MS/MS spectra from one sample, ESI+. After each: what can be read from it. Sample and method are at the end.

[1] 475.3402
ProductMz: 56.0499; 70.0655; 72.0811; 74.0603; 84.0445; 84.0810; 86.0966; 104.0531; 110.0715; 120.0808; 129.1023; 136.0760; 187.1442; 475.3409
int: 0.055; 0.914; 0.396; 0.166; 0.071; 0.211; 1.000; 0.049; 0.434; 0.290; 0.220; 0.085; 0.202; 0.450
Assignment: Small ions: 110.0715 C5H8N3+, 86.0966 C5H12N+, 70.0655 C4H8N+. RT 4.0 min.

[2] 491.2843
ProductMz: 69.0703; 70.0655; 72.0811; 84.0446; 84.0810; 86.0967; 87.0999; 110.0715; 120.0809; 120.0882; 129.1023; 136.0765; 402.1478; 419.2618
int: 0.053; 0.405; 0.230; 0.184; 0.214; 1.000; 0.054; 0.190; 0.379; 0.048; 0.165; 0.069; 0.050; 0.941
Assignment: Small ions: 120.0809 C8H10N+, 86.0967 C5H12N+, 70.0655 C4H8N+. RT 4.1 min.

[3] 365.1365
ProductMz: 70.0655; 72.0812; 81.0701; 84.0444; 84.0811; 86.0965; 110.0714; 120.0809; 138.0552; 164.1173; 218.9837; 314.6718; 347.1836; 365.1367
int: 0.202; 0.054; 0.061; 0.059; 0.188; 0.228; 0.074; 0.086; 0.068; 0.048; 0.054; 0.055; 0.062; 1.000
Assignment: Small ions: 86.0965 C5H12N+, 84.0811 C5H10N+, 70.0655 C4H8N+. RT 4.1 min.

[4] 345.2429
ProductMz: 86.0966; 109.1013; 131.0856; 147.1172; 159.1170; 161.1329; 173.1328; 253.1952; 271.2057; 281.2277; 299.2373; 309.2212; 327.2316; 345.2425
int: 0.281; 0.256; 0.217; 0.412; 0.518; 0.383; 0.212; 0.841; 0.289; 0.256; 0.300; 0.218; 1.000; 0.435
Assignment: Mass differences fit 2 H2O to 309.2212, CH2O2 to 299.2373, CH2O2 + H2O to 281.2277. Small ions: 161.1329 C12H17+, 159.1170 C12H15+, 147.1172 C11H15+. RT 4.1 min.

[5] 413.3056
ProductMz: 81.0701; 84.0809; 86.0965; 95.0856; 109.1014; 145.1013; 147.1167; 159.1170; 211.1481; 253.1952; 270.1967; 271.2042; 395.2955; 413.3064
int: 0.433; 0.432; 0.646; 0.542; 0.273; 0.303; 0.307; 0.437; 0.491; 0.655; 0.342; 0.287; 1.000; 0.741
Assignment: Mass differences fit H2O to 395.2955. Small ions: 159.1170 C12H15+, 95.0856 C7H11+, 86.0965 C5H12N+. RT 4.1 min.

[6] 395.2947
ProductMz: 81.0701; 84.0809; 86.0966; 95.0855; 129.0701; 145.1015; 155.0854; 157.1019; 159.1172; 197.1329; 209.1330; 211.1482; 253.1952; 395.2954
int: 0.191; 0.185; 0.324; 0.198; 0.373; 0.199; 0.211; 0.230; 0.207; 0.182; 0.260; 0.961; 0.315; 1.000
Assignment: Small ions: 157.1019 C12H13+, 129.0701 C10H9+, 86.0966 C5H12N+. RT 4.1 min.

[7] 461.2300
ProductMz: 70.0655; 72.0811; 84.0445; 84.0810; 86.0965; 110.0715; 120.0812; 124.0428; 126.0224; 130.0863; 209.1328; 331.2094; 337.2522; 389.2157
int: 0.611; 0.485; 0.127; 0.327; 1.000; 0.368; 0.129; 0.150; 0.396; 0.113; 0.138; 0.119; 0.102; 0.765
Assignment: Small ions: 86.0965 C5H12N+, 72.0811 C4H10N+, 70.0655 C4H8N+. RT 4.1 min.

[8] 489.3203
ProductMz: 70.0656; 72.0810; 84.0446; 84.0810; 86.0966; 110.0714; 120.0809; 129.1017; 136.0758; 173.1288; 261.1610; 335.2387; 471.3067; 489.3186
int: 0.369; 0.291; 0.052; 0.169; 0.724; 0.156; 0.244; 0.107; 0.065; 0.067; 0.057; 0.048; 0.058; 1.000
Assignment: Tentative composition C28H43N2O5+. What was isolated is the M+2 isotope of that ion. RT 4.1 min.

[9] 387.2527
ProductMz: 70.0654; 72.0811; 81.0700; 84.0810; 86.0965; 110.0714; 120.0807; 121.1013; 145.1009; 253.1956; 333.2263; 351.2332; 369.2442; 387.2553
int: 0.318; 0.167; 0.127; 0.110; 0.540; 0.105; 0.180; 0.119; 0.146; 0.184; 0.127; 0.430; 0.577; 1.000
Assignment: Mass differences fit 2 H2O to 351.2332. Small ions: 120.0807 C8H10N+, 86.0965 C5H12N+, 70.0654 C4H8N+. RT 4.1 min.

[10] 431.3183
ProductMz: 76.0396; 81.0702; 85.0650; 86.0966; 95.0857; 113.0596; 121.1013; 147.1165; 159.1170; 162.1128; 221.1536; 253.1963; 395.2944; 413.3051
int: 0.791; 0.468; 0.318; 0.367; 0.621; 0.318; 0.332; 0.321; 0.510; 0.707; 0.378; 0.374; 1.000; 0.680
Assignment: Small ions: 162.1128 C7H16NO3+, 95.0857 C7H11+, 76.0396 C2H6NO2+. RT 4.1 min.

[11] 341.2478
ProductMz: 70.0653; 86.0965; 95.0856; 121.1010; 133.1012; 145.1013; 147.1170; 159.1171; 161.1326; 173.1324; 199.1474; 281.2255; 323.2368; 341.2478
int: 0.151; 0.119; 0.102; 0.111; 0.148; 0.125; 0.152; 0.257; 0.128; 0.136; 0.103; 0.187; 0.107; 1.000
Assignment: Mass differences fit H2O to 323.2368. Small ions: 159.1171 C12H15+, 147.1170 C11H15+, 70.0653 C4H8N+. RT 4.1 min.

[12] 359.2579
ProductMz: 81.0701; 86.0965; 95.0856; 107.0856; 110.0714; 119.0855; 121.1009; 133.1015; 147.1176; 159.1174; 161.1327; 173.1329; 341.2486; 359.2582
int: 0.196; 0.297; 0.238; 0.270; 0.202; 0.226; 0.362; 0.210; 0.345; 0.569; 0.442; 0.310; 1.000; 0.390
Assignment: Mass differences fit H2O to 341.2486. Small ions: 161.1327 C12H17+, 159.1174 C12H15+, 121.1009 C9H13+. RT 4.1 min.

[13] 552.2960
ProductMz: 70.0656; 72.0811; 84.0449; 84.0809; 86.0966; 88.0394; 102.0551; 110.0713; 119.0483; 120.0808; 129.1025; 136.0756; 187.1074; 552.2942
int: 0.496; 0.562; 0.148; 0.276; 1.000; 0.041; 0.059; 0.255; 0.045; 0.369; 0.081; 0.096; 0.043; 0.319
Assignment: Small ions: 86.0966 C5H12N+, 72.0811 C4H10N+, 70.0656 C4H8N+. RT 4.1 min.

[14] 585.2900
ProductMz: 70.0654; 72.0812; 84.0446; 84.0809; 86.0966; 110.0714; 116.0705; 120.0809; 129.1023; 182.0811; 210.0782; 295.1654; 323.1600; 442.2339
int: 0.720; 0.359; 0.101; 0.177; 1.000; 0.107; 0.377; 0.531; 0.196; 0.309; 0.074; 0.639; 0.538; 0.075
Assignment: Fragment formulas: 323.1600 C16H23N2O5+, 295.1654 C15H23N2O4+, 86.0966 C5H12N+, 70.0654 C4H8N+. Likely formula C30H40N4O8 ([M+H]+, ion C30H41N4O8+). RT 4.1 min.

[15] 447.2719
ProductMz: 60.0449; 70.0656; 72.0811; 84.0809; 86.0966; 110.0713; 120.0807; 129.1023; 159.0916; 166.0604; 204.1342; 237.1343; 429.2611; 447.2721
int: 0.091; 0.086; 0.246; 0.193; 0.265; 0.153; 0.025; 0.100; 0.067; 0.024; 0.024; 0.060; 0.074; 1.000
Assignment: Mass differences fit H2O to 429.2611. Small ions: 86.0966 C5H12N+, 84.0809 C5H10N+, 72.0811 C4H10N+. Tentative formulas, best first: C22H35N6O4+ (95% of fragment height). RT 4.2 min.

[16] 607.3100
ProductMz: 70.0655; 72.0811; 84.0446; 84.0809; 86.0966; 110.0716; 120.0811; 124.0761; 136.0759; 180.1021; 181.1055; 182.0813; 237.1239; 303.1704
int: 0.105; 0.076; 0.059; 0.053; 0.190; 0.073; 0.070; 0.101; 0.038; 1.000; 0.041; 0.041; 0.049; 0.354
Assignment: Likely formula C33H42N4O7 ([M+H]+, ion C33H43N4O7+). A better scan would help confirm this. RT 4.2 min.

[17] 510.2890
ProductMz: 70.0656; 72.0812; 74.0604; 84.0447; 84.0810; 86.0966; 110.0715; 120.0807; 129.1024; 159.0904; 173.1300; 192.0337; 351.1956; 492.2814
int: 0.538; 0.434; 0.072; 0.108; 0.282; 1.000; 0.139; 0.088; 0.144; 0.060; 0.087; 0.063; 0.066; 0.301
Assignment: Tentative composition C27H44NO6S+. A better scan would help confirm this. RT 4.2 min.

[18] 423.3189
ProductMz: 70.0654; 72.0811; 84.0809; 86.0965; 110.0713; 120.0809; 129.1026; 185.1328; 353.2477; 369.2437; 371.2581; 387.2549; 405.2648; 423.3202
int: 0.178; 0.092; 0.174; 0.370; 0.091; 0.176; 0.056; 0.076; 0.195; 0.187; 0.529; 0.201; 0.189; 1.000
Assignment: The ion is C22H44N2NaO4+. This ion alone may not settle the call. RT 4.2 min.

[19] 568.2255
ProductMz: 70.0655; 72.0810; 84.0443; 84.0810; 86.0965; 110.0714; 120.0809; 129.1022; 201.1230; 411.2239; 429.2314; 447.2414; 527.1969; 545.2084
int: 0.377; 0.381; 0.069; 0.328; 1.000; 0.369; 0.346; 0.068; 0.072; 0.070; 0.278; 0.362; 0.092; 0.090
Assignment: Small ions: 86.0965 C5H12N+, 72.0810 C4H10N+, 70.0655 C4H8N+. Tentative formulas, best first: C19H39N5NaO11S+ (86% of fragment height). RT 4.2 min.

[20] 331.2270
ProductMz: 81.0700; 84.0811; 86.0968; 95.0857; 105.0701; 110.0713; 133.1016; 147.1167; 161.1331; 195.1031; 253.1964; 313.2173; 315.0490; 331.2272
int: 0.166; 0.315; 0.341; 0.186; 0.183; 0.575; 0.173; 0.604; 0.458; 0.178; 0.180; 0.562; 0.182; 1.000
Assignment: Mass differences fit H2O to 313.2173. Small ions: 161.1331 C12H17+, 147.1167 C11H15+, 110.0713 C5H8N3+. RT 4.2 min.

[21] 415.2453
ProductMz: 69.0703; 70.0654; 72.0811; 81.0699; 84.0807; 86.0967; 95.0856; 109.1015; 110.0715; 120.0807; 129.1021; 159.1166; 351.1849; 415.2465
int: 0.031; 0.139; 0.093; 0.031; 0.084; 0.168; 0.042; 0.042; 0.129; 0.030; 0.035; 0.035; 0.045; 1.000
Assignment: Small ions: 86.0967 C5H12N+, 72.0811 C4H10N+, 70.0654 C4H8N+. RT 4.3 min.

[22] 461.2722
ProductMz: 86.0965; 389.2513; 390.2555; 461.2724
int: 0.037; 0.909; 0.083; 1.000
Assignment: [M+Na]+ of C21H42O9; a weak lead is CCCCCCOCCOCCOCCOCCOCCOCCOCCC(=O)O or something close to it. RT 4.3 min.
Possible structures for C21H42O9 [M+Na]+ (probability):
CCCCCCOCCOCCOCCOCCOCCOCCOCCC(=O)O: 0.29
CC(O)COC(C)COC(C)COC(C)COC(C)COC(C)COCCC(=O)O: 0.17
CC(O)COC(C)COC(C)COC(C)COC(C)COC(C)COC(C)C(=O)O (in silico): 0.03
none of these: 0.51

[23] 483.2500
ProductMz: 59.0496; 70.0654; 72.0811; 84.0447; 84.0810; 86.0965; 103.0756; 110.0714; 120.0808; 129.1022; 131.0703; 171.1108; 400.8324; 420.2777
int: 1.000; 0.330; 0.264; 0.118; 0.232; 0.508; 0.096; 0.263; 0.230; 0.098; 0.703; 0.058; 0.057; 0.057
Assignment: Small ions: 131.0703 C6H11O3+, 86.0965 C5H12N+, 59.0496 C3H7O+. RT 4.3 min.

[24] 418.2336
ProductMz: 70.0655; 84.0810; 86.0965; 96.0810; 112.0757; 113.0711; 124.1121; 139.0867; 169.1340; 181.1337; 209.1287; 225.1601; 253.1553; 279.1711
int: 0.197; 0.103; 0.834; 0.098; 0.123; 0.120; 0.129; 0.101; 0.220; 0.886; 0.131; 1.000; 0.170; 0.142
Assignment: Tentative formulas, best first: C22H32N3O5+ (100% of fragment height). The first would be C22H31N3O5 as [M+H]+. Under C22H32N3O5+: main product ions: 225.1601 C12H21N2O2+, 181.1337 C10H17N2O+, 86.0965 C5H12N+. RT 4.3 min.

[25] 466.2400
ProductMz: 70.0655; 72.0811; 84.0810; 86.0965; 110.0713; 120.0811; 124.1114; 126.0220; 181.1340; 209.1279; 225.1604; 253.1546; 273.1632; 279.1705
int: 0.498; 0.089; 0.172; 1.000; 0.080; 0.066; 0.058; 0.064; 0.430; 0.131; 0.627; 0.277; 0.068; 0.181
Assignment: Small ions: 86.0965 C5H12N+, 84.0810 C5H10N+, 70.0655 C4H8N+. RT 4.3 min.

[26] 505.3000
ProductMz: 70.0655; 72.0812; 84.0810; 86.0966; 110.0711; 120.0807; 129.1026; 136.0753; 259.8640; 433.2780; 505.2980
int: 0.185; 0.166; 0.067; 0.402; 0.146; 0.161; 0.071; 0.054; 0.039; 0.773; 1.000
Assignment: Small ions: 86.0966 C5H12N+, 72.0812 C4H10N+, 70.0655 C4H8N+. RT 4.3 min.

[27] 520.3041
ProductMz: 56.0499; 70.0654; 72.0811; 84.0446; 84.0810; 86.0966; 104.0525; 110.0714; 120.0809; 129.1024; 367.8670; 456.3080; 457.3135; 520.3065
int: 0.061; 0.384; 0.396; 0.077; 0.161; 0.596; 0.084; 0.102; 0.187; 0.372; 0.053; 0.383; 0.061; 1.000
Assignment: Likely formula C27H47NO5S ([M+Na]+, ion C27H47NNaO5S+). RT 4.3 min.
Possible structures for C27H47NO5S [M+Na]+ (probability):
COC1CCC2(C)C(CCC3C2CCC2(C)C(C(C)CCC(=O)NCCS(=O)(=O)O)CCC32)C1 (in silico): 0.09
CC(CCC(=O)NCCS(=O)(=O)O)C1CCC2C1(C)CCC1C3(C)CCCCC3CC(O)C12C: 0.03
none of these: 0.88

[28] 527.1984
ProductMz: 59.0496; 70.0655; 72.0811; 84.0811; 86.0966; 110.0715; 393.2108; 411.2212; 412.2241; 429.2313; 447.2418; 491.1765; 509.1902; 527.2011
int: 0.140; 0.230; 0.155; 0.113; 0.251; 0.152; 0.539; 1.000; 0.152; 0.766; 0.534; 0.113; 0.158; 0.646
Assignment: Mass differences fit H2O to 509.1902, 2 H2O to 491.1765, SO3 to 447.2418. Small ions: 86.0966 C5H12N+, 72.0811 C4H10N+, 70.0655 C4H8N+. Tentative formulas, best first: C23H35N4O6S2+ (97% of fragment height). RT 4.3 min.

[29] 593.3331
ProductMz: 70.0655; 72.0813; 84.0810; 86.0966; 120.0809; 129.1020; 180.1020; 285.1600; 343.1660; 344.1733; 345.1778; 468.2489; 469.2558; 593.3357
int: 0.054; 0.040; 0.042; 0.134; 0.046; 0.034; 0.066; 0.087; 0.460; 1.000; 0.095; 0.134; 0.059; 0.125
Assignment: Fragment formulas: 468.2489 C26H34N3O5+, 343.1660 C19H23N2O4+. Likely formula C33H44N4O6 ([M+H]+, ion C33H45N4O6+). RT 4.3 min.
Possible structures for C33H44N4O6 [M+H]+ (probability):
CCC1=C(C)C(Cc2[nH]c(C=C3N=C(CC4NC(=O)C(C)C4CC)C(C)=C3CCC(=O)O)c(CCC(=O)O)c2C)NC1=O (in silico): 0.16
none of these: 0.84

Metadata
Organism: Mus musculus
Mass spectrometer: Q Exactive
This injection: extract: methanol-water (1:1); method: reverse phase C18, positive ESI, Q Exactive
Study: ABX 3D Mouse Plates 1-16
Accession: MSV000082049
